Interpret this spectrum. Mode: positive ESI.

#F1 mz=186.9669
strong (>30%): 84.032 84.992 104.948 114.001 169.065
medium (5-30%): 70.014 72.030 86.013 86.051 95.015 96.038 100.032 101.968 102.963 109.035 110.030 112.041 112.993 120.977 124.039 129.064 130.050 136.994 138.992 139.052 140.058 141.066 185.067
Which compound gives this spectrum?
Not annotated. Elutes at 14 s.

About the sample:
Organism: Paenibacillus peoriae
Instrument: impact HD
Extract: methanol
Setting: growth temperature 28 C
Medium: DSMZ medium 1
Strain: DSM 8320
Title: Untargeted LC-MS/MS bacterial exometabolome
